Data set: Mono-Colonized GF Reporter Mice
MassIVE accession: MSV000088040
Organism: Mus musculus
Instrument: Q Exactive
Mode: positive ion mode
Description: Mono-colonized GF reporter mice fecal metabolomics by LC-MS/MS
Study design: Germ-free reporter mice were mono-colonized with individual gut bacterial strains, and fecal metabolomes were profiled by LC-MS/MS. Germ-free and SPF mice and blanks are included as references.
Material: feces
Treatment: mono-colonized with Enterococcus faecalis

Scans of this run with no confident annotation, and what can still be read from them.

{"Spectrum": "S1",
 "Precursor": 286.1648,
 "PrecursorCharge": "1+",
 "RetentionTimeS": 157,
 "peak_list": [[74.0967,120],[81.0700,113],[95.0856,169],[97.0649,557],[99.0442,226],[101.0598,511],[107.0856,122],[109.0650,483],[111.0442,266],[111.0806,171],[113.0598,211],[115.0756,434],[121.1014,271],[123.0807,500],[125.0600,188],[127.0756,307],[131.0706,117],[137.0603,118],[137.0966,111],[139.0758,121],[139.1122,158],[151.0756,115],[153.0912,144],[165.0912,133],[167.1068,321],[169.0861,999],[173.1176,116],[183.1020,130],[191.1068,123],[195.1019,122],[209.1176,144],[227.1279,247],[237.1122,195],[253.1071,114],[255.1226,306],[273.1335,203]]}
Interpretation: C14H24NO5+; most likely C14H20O5 as [M+NH4]+. No structure assigned. A better scan would help confirm this.
Peak assignments: 255.1226 C13H19O5+; 237.1122 C13H17O4+; 227.1279 C12H19O4+; 209.1176 C12H17O3+; 195.1019 C11H15O3+; 191.1068 C12H15O2+; 183.1020 C10H15O3+; 173.1176 C9H17O3+; 169.0861 C9H13O3+; 167.1068 C10H15O2+; 165.0912 C10H13O2+; 153.0912 C9H13O2+; 151.0756 C9H11O2+; 139.1122 C9H15O+; 139.0758 C8H11O2+; 137.0603 C8H9O2+; 131.0706 C6H11O3+; 127.0756 C7H11O2+; 125.0600 C7H9O2+; 115.0756 C6H11O2+; 113.0598 C6H9O2+; 111.0806 C7H11O+; 111.0442 C6H7O2+; 109.0650 C7H9O+; 107.0856 C8H11+; 101.0598 C5H9O2+; 99.0442 C5H7O2+; 97.0649 C6H9O+; 95.0856 C7H11+; 81.0700 C6H9+

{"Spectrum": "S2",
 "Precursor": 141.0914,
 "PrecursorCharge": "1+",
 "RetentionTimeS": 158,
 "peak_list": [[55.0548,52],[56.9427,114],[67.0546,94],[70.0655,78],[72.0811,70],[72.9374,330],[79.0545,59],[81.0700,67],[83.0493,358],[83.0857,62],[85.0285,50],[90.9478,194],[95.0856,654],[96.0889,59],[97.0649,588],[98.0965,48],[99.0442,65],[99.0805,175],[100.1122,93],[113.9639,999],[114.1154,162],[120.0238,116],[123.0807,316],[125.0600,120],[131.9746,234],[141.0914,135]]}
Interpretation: C8H13O2+; most likely C8H12O2 as [M+H]+. No structure assigned.
Ranked candidates for C8H12O2 [M+H]+: oct-3-ene-2,7-dione, CC(=O)C=CCCC(C)=O, p=0.07; 2-ethylidene-5-oxohexanal, CC=C(C=O)CCC(C)=O, p=0.05; 3-methylideneheptane-2,6-dione, C=C(CCC(C)=O)C(C)=O, p=0.04; other, p=0.84
Peak assignments: 141.0914 C8H13O2+ (precursor); 125.0600 C7H9O2+; 99.0805 C6H11O+; 99.0442 C5H7O2+; 97.0649 C6H9O+; 95.0856 C7H11+; 85.0285 C4H5O2+; 83.0857 C6H11+; 83.0493 C5H7O+; 81.0700 C6H9+; 79.0545 C6H7+; 67.0546 C5H7+; 55.0548 C4H7+

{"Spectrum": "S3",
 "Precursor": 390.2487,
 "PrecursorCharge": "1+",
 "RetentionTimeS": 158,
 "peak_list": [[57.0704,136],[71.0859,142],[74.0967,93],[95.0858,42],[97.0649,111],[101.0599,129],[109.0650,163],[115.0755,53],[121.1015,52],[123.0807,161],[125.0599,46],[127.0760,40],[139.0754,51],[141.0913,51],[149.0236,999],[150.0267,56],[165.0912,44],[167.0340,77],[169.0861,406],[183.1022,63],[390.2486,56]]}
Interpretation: Best ion formula, uncertain: C19H36NO7+. A better scan would help confirm this.
Peak assignments: 390.2486 C19H36NO7+ (precursor); 183.1022 C10H15O3+; 169.0861 C9H13O3+; 167.0340 C8H7O4+; 165.0912 C10H13O2+; 149.0236 C8H5O3+; 141.0913 C8H13O2+; 139.0754 C8H11O2+; 127.0760 C7H11O2+; 125.0599 C7H9O2+; 115.0755 C6H11O2+; 109.0650 C7H9O+; 101.0599 C5H9O2+; 97.0649 C6H9O+; 95.0858 C7H11+; 71.0859 C5H11+; 57.0704 C4H9+

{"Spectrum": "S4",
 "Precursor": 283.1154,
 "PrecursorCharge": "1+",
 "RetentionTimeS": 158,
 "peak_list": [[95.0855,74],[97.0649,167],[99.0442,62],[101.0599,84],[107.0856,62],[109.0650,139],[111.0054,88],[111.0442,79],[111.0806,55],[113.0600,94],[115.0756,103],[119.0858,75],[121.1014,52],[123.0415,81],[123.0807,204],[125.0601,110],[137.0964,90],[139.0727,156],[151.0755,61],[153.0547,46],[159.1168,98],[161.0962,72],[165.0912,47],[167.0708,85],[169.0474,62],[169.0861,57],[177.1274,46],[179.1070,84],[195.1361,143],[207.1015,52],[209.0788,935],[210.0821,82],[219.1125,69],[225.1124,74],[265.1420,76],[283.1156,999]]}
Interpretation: C12H20NaO6+; most likely C12H20O6 as [M+Na]+. No structure assigned.
Peak assignments: 283.1156 C12H20NaO6+ (precursor); 225.1124 C12H17O4+; 209.0788 C9H14NaO4+; 207.1015 C12H15O3+; 195.1361 C10H20NaO2+; 179.1070 C11H15O2+; 169.0861 C9H13O3+; 169.0474 C6H10NaO4+; 167.0708 C9H11O3+; 165.0912 C10H13O2+; 161.0962 C11H13O+; 153.0547 C8H9O3+; 151.0755 C9H11O2+; 139.0727 C6H12NaO2+; 125.0601 C7H9O2+; 123.0415 C5H8NaO2+; 119.0858 C9H11+; 115.0756 C6H11O2+; 113.0600 C6H9O2+; 111.0806 C7H11O+; 111.0442 C6H7O2+; 111.0054 C3H4NaO3+; 109.0650 C7H9O+; 107.0856 C8H11+; 101.0599 C5H9O2+; 99.0442 C5H7O2+; 97.0649 C6H9O+; 95.0855 C7H11+

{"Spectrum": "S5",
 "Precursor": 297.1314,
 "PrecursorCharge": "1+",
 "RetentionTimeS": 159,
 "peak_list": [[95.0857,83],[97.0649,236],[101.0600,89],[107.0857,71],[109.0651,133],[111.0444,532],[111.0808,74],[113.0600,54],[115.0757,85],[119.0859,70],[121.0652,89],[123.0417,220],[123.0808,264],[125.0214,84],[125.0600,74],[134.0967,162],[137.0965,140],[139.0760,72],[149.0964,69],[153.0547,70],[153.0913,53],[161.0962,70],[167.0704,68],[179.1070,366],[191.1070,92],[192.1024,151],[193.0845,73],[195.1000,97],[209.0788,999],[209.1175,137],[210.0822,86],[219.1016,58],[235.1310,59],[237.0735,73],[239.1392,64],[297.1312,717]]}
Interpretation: C13H22NaO6+; most likely C13H22O6 as [M+Na]+. No structure assigned.
Peak assignments: 297.1312 C13H22NaO6+ (precursor); 237.0735 C10H14NaO5+; 235.1310 C12H20NaO3+; 219.1016 C13H15O3+; 209.1175 C12H17O3+; 209.0788 C9H14NaO4+; 195.1000 C9H16NaO3+; 193.0845 C9H14NaO3+; 191.1070 C12H15O2+; 179.1070 C11H15O2+; 167.0704 C9H11O3+; 161.0962 C11H13O+; 153.0913 C9H13O2+; 153.0547 C8H9O3+; 149.0964 C10H13O+; 139.0760 C8H11O2+; 125.0600 C7H9O2+; 125.0214 C4H6NaO3+; 123.0417 C5H8NaO2+; 121.0652 C8H9O+; 119.0859 C9H11+; 115.0757 C6H11O2+; 113.0600 C6H9O2+; 111.0808 C7H11O+; 111.0444 C6H7O2+; 109.0651 C7H9O+; 107.0857 C8H11+; 101.0600 C5H9O2+; 97.0649 C6H9O+; 95.0857 C7H11+

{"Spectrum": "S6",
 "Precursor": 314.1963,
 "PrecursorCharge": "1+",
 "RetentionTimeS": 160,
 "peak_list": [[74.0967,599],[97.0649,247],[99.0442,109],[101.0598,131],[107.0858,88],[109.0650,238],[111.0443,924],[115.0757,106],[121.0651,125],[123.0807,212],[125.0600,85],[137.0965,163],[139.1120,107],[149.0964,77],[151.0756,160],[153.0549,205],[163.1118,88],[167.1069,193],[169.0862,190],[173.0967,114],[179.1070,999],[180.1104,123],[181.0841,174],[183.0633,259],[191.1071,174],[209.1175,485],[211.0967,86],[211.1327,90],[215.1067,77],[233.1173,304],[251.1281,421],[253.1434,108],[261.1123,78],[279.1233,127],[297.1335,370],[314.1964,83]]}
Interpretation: Best ion formula, uncertain: C16H28NO5+.
Peak assignments: 314.1964 C16H28NO5+ (precursor); 253.1434 C14H21O4+; 251.1281 C14H19O4+; 233.1173 C14H17O3+; 215.1067 C14H15O2+; 211.1327 C12H19O3+; 211.0967 C11H15O4+; 209.1175 C12H17O3+; 179.1070 C11H15O2+; 169.0862 C9H13O3+; 167.1069 C10H15O2+; 163.1118 C11H15O+; 153.0549 C8H9O3+; 151.0756 C9H11O2+; 149.0964 C10H13O+; 139.1120 C9H15O+; 125.0600 C7H9O2+; 121.0651 C8H9O+; 115.0757 C6H11O2+; 111.0443 C6H7O2+; 109.0650 C7H9O+; 107.0858 C8H11+; 101.0598 C5H9O2+; 99.0442 C5H7O2+; 97.0649 C6H9O+

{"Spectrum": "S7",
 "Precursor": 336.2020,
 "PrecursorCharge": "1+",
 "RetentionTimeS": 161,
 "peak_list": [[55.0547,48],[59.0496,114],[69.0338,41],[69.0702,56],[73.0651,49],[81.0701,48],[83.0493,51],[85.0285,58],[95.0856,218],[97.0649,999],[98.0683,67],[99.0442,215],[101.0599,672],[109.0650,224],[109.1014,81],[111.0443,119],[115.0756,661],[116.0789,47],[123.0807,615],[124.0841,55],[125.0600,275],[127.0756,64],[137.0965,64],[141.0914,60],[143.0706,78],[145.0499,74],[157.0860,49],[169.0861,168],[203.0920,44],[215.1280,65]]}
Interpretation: C15H30NO7+; most likely C15H26O7 as [M+NH4]+. No structure assigned.
Peak assignments: 215.1280 C11H19O4+; 203.0920 C9H15O5+; 169.0861 C9H13O3+; 157.0860 C8H13O3+; 145.0499 C6H9O4+; 143.0706 C7H11O3+; 141.0914 C8H13O2+; 127.0756 C7H11O2+; 125.0600 C7H9O2+; 115.0756 C6H11O2+; 111.0443 C6H7O2+; 109.1014 C8H13+; 109.0650 C7H9O+; 101.0599 C5H9O2+; 99.0442 C5H7O2+; 97.0649 C6H9O+; 95.0856 C7H11+; 85.0285 C4H5O2+; 83.0493 C5H7O+; 81.0701 C6H9+; 73.0651 C4H9O+; 69.0702 C5H9+; 69.0338 C4H5O+; 59.0496 C3H7O+; 55.0547 C4H7+

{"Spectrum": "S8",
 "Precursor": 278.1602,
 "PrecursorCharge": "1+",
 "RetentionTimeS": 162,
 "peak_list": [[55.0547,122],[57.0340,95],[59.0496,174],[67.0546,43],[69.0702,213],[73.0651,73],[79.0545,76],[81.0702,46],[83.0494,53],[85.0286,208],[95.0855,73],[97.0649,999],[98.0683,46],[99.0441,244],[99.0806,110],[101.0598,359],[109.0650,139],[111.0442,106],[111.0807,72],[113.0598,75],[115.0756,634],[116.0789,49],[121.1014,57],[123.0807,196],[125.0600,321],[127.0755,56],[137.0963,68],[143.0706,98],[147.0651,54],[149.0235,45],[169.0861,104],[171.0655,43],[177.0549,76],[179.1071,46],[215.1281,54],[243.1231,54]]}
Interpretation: C12H24NO6+; most likely C12H20O6 as [M+NH4]+. No structure assigned.
Peak assignments: 243.1231 C12H19O5+; 215.1281 C11H19O4+; 179.1071 C11H15O2+; 169.0861 C9H13O3+; 149.0235 C8H5O3+; 147.0651 C6H11O4+; 143.0706 C7H11O3+; 127.0755 C7H11O2+; 125.0600 C7H9O2+; 115.0756 C6H11O2+; 113.0598 C6H9O2+; 111.0807 C7H11O+; 111.0442 C6H7O2+; 109.0650 C7H9O+; 101.0598 C5H9O2+; 99.0806 C6H11O+; 99.0441 C5H7O2+; 97.0649 C6H9O+; 95.0855 C7H11+; 85.0286 C4H5O2+; 83.0494 C5H7O+; 81.0702 C6H9+; 79.0545 C6H7+; 73.0651 C4H9O+; 69.0702 C5H9+; 67.0546 C5H7+; 59.0496 C3H7O+; 57.0340 C3H5O+; 55.0547 C4H7+

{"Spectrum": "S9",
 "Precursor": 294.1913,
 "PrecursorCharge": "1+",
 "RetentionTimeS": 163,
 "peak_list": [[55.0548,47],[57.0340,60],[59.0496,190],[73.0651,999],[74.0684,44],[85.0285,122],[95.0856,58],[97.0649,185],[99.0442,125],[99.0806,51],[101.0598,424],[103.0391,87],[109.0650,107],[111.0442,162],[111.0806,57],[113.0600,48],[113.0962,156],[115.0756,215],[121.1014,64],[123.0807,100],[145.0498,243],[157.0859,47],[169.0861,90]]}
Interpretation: C13H28NO6+; most likely C13H24O6 as [M+NH4]+. No structure assigned.
Peak assignments: 157.0859 C8H13O3+; 145.0498 C6H9O4+; 115.0756 C6H11O2+; 113.0962 C7H13O+; 113.0600 C6H9O2+; 111.0806 C7H11O+; 111.0442 C6H7O2+; 109.0650 C7H9O+; 103.0391 C4H7O3+; 101.0598 C5H9O2+; 99.0806 C6H11O+; 99.0442 C5H7O2+; 97.0649 C6H9O+; 95.0856 C7H11+; 85.0285 C4H5O2+; 73.0651 C4H9O+; 59.0496 C3H7O+; 57.0340 C3H5O+; 55.0548 C4H7+

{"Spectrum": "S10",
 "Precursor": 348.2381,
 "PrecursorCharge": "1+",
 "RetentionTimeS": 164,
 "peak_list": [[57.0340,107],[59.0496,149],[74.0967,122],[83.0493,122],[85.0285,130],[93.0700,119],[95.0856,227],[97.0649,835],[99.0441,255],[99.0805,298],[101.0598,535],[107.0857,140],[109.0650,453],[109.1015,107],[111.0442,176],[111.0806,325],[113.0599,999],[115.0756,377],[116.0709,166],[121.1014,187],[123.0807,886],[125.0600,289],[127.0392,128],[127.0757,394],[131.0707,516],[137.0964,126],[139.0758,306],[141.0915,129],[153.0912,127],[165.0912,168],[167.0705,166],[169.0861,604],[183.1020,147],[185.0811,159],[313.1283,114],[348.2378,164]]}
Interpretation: C17H34NO6+; most likely C17H30O6 as [M+NH4]+. No structure assigned.
Peak assignments: 348.2378 C17H34NO6+ (precursor); 185.0811 C9H13O4+; 183.1020 C10H15O3+; 169.0861 C9H13O3+; 167.0705 C9H11O3+; 165.0912 C10H13O2+; 153.0912 C9H13O2+; 141.0915 C8H13O2+; 139.0758 C8H11O2+; 131.0707 C6H11O3+; 127.0757 C7H11O2+; 127.0392 C6H7O3+; 125.0600 C7H9O2+; 115.0756 C6H11O2+; 113.0599 C6H9O2+; 111.0806 C7H11O+; 111.0442 C6H7O2+; 109.1015 C8H13+; 109.0650 C7H9O+; 107.0857 C8H11+; 101.0598 C5H9O2+; 99.0805 C6H11O+; 99.0441 C5H7O2+; 97.0649 C6H9O+; 95.0856 C7H11+; 93.0700 C7H9+; 85.0285 C4H5O2+; 83.0493 C5H7O+; 59.0496 C3H7O+; 57.0340 C3H5O+

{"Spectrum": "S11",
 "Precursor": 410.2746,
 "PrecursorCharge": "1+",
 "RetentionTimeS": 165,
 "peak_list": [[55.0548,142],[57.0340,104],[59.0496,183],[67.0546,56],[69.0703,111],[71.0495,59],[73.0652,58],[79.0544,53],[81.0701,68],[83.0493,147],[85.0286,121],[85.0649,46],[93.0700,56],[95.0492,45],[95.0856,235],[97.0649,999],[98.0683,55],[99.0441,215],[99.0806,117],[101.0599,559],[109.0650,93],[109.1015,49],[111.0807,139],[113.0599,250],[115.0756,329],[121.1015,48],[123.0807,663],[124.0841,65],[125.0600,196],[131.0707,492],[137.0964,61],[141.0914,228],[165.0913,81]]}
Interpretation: C19H40NO8+; most likely C19H36O8 as [M+NH4]+. No structure assigned.
Peak assignments: 165.0913 C10H13O2+; 141.0914 C8H13O2+; 131.0707 C6H11O3+; 125.0600 C7H9O2+; 115.0756 C6H11O2+; 113.0599 C6H9O2+; 111.0807 C7H11O+; 109.1015 C8H13+; 109.0650 C7H9O+; 101.0599 C5H9O2+; 99.0806 C6H11O+; 99.0441 C5H7O2+; 97.0649 C6H9O+; 95.0856 C7H11+; 95.0492 C6H7O+; 93.0700 C7H9+; 85.0649 C5H9O+; 85.0286 C4H5O2+; 83.0493 C5H7O+; 81.0701 C6H9+; 79.0544 C6H7+; 73.0652 C4H9O+; 71.0495 C4H7O+; 69.0703 C5H9+; 67.0546 C5H7+; 59.0496 C3H7O+; 57.0340 C3H5O+; 55.0548 C4H7+

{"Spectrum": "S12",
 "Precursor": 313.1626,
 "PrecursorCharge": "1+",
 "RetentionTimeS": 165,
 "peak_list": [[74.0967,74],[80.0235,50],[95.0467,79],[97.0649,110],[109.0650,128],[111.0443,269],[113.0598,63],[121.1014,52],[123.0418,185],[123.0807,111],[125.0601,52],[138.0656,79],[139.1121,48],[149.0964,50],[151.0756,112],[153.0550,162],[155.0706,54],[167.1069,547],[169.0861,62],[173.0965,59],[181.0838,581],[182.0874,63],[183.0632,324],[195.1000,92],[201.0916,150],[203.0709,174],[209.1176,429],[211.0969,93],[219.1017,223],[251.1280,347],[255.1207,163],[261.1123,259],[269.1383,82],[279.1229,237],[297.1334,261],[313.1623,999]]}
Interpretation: Best ion formula, uncertain: C14H26NaO6+.
Peak assignments: 313.1623 C14H26NaO6+ (precursor); 255.1207 C11H20NaO5+; 211.0969 C11H15O4+; 209.1176 C12H17O3+; 195.1000 C9H16NaO3+; 183.0632 C7H12NaO4+; 181.0838 C8H14NaO3+; 173.0965 C12H13O+; 169.0861 C9H13O3+; 167.1069 C10H15O2+; 155.0706 C8H11O3+; 153.0550 C8H9O3+; 151.0756 C9H11O2+; 149.0964 C10H13O+; 139.1121 C9H15O+; 125.0601 C7H9O2+; 123.0418 C5H8NaO2+; 113.0598 C6H9O2+; 111.0443 C6H7O2+; 109.0650 C7H9O+; 97.0649 C6H9O+; 95.0467 C4H8NaO+

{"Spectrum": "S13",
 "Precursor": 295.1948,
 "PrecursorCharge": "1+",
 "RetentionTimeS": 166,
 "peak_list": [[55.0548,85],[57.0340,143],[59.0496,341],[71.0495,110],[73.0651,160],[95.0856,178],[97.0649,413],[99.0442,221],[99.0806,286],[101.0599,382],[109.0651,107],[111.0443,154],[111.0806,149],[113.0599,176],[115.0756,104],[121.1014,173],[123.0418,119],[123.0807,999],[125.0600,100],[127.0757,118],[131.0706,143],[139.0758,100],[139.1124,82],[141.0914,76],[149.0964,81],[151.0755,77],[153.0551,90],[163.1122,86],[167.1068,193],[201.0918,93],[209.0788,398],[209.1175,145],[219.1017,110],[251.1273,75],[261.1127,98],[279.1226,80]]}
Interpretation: Best ion formula, uncertain: C13H28NO6+. The selected precursor is its M+1 isotope peak.

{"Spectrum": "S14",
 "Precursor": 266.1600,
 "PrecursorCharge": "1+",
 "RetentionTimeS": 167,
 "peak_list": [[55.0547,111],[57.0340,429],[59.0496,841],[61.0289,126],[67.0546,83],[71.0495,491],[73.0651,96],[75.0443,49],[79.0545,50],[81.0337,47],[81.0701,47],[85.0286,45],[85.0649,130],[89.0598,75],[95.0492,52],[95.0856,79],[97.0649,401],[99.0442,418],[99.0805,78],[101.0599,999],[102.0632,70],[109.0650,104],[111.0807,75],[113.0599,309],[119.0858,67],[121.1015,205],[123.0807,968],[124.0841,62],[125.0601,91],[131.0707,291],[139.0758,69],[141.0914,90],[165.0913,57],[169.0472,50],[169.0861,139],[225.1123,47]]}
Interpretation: C11H24NO6+; most likely C11H20O6 as [M+NH4]+. No structure assigned.
Peak assignments: 169.0861 C9H13O3+; 165.0913 C10H13O2+; 141.0914 C8H13O2+; 139.0758 C8H11O2+; 131.0707 C6H11O3+; 125.0601 C7H9O2+; 119.0858 C9H11+; 113.0599 C6H9O2+; 111.0807 C7H11O+; 109.0650 C7H9O+; 101.0599 C5H9O2+; 99.0805 C6H11O+; 99.0442 C5H7O2+; 97.0649 C6H9O+; 95.0856 C7H11+; 95.0492 C6H7O+; 89.0598 C4H9O2+; 85.0649 C5H9O+; 85.0286 C4H5O2+; 81.0701 C6H9+; 81.0337 C5H5O+; 79.0545 C6H7+; 75.0443 C3H7O2+; 73.0651 C4H9O+; 71.0495 C4H7O+; 67.0546 C5H7+; 61.0289 C2H5O2+; 59.0496 C3H7O+; 57.0340 C3H5O+; 55.0547 C4H7+

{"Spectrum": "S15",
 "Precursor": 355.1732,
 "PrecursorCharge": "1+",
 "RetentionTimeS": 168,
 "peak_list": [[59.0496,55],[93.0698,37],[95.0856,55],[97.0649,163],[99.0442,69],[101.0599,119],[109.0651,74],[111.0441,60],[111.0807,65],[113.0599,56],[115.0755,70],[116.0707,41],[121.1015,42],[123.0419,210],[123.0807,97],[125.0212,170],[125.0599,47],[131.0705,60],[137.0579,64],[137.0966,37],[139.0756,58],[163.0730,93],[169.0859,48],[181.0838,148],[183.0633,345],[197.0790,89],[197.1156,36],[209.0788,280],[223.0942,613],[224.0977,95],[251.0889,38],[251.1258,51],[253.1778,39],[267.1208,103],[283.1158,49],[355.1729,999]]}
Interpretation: C16H28NaO7+; most likely C16H28O7 as [M+Na]+. No structure assigned.
Peak assignments: 355.1729 C16H28NaO7+ (precursor); 283.1158 C12H20NaO6+; 267.1208 C12H20NaO5+; 253.1778 C13H26NaO3+; 251.1258 C12H20NaO4+; 251.0889 C11H16NaO5+; 223.0942 C10H16NaO4+; 209.0788 C9H14NaO4+; 197.1156 C9H18NaO3+; 197.0790 C8H14NaO4+; 183.0633 C7H12NaO4+; 181.0838 C8H14NaO3+; 169.0859 C9H13O3+; 163.0730 C8H12NaO2+; 139.0756 C8H11O2+; 137.0579 C6H10NaO2+; 131.0705 C6H11O3+; 125.0599 C7H9O2+; 125.0212 C4H6NaO3+; 123.0419 C5H8NaO2+; 115.0755 C6H11O2+; 113.0599 C6H9O2+; 111.0807 C7H11O+; 111.0441 C6H7O2+; 109.0651 C7H9O+; 101.0599 C5H9O2+; 99.0442 C5H7O2+; 97.0649 C6H9O+; 95.0856 C7H11+; 93.0698 C7H9+; 59.0496 C3H7O+

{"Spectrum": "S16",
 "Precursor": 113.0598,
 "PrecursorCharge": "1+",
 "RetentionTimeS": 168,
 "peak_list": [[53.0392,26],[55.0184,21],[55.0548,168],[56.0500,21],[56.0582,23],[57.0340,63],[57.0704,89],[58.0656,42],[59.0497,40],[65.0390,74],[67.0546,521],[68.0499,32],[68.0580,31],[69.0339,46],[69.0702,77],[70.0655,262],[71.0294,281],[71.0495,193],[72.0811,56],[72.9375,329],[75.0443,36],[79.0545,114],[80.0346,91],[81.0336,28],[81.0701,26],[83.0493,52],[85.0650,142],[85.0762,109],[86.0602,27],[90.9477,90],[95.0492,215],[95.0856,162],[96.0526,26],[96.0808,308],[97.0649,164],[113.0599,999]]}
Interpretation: Losses from the precursor: H2O to 95.0492, CO to 85.0650, C2H2O to 71.0495, CH2O2 to 67.0546. Low-mass fragments fit 97.0649 C6H9O+, 95.0492 C6H7O+, 85.0650 C5H9O+, 83.0493 C5H7O+, 81.0701 C6H9+, 81.0336 C5H5O+, 79.0545 C6H7+, 71.0495 C4H7O+, 69.0702 C5H9+, 69.0339 C4H5O+, 68.0499 C4H6N+, 67.0546 C5H7+, 65.0390 C5H5+, 59.0497 C3H7O+, 57.0704 C4H9+, 57.0340 C3H5O+, 55.0548 C4H7+, 53.0392 C4H5+. No confident formula. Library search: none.
